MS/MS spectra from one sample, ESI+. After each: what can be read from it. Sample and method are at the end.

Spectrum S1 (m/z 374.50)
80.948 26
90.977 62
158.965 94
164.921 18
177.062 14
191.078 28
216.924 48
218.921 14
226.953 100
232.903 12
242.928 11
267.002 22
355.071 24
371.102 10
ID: Likely siloxane background ion. A better scan would help confirm this. Confidence 0.93. It comes off at 75 s.

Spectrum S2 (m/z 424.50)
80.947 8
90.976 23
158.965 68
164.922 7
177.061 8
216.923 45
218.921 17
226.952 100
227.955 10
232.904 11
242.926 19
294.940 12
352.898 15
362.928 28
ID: Likely siloxane background ion. A better scan would help confirm this. Confidence 0.93. It comes off at 74 s.

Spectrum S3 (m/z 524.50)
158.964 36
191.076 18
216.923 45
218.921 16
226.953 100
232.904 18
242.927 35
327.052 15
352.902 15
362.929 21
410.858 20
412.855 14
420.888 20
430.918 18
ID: Likely siloxane background ion. A better scan would help confirm this. Confidence 0.93. It comes off at 74 s.

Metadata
Organism: Homo sapiens
Mass spectrometer: TripleTOF 5600+
Sample metadata: material: serum; method: SWATH positive mode; clinical group: NASH with hepatocellular carcinoma
Title: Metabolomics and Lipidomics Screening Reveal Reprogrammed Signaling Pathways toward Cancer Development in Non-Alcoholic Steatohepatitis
Keywords: NASH, HCC, Cancer, Metabolomics
